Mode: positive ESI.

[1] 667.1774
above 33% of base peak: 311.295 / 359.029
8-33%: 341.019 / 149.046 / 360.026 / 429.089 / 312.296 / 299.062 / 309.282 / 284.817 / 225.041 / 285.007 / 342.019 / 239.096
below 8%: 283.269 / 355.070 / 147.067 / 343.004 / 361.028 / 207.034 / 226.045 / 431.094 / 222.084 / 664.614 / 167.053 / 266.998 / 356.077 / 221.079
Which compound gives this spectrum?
Reads as siloxane background ion. (p = 0.95). RT 574 s.

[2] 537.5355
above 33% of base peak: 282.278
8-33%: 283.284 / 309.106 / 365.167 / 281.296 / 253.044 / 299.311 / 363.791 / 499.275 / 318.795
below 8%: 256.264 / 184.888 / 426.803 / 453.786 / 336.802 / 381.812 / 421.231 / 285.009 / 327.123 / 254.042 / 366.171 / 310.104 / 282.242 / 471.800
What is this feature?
Ion formula C34H69N2O2+; adduct and structure open. Much of the strong signal is not assigned to this ion. RT 590 s.

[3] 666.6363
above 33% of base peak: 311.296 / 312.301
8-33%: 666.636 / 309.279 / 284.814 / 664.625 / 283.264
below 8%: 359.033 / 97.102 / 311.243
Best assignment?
Tentative composition C42H84NO4+. RT 586 s.

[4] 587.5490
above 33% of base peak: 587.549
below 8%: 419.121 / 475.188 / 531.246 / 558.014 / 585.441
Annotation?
Ion formula C36H72N2NaO2+; adduct and structure open. This ion alone may not settle the call. RT 600 s.

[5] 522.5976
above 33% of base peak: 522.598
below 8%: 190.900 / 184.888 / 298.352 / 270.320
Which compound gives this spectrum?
Ion formula C36H76N+; adduct and structure open. RT 579 s.

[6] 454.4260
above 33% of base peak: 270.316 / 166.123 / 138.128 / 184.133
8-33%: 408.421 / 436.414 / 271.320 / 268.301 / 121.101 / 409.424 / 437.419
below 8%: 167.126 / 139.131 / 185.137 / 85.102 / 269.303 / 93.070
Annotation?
[M+H]+ of C28H55NO3; a weak lead is 10-(octadecylamino)-10-oxodecanoic acid, CCCCCCCCCCCCCCCCCCNC(=O)CCCCCCCCC(=O)O or something close to it. (p = 0.69). RT 556 s.
Peak formulas, by exact mass: 85.102 C6H13+; 93.070 C7H9+; 121.101 C9H13+; 138.128 C9H16N+; 166.123 C10H16NO+; 184.133 C10H18NO2+; 268.301 C18H38N+; 270.316 C18H40N+; 408.421 C27H54NO+ (loss of CH2O2); 436.414 C28H54NO2+ (loss of H2O)
Possible structures for C28H55NO3 [M+H]+ (probability): 10-(octadecylamino)-10-oxodecanoic acid, CCCCCCCCCCCCCCCCCCNC(=O)CCCCCCCCC(=O)O 69%; none of these 31%

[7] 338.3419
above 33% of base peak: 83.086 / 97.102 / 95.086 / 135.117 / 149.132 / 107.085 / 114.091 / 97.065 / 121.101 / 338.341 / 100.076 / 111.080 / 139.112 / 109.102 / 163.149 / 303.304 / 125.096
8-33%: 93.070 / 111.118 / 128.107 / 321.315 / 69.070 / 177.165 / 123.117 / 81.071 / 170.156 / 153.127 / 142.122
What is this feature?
Likely formula C22H43NO ([M+H]+, ion C22H44NO+). Class: Fatty Acyls. (p = 0.96). RT 557 s.
Peak formulas, by exact mass: 69.070 C5H9+; 83.086 C6H11+; 93.070 C7H9+; 95.086 C7H11+; 97.065 C6H9O+; 97.102 C7H13+; 100.076 C5H10NO+; 107.085 C8H11+; 109.102 C8H13+; 111.080 C7H11O+; 114.091 C6H12NO+; 121.101 C9H13+; 123.117 C9H15+; 125.096 C8H13O+; 128.107 C7H14NO+; 135.117 C10H15+; 139.112 C9H15O+; 142.122 C8H16NO+; 149.132 C11H17+; 153.127 C10H17O+; 163.149 C12H19+; 303.304 C22H39+ (loss of H2O + NH3); 321.315 C22H41O+ (loss of NH3); 338.341 C22H44NO+ (precursor)

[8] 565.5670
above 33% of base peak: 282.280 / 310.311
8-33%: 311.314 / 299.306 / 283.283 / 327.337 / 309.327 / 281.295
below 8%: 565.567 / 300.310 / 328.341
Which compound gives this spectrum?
[M+H]+ of C36H72N2O2; probably N-[2-(hexadecanoylamino)ethyl]octadecanamide, CCCCCCCCCCCCCCCCCC(=O)NCCNC(=O)CCCCCCCCCCCCCCC or a near isomer. Class: Fatty Acyls. (p = 0.73). RT 605 s.
Peak formulas, by exact mass: 281.295 C18H37N2+; 282.280 C18H36NO+; 299.306 C18H39N2O+; 309.327 C20H41N2+; 310.311 C20H40NO+; 327.337 C20H43N2O+; 565.567 C36H73N2O2+ (precursor)
Possible structures for C36H72N2O2 [M+H]+ (probability): N-[2-(hexadecanoylamino)ethyl]octadecanamide, CCCCCCCCCCCCCCCCCC(=O)NCCNC(=O)CCCCCCCCCCCCCCC 73%; none of these 27%

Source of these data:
Organism: Acinonyx jubatus
Instrument: maXis
Sample metadata: extract: 50% methanol; material: feces; treatment: diet transition phase 2; method: C18 UHPLC, maXis Q-TOF, positive mode
Data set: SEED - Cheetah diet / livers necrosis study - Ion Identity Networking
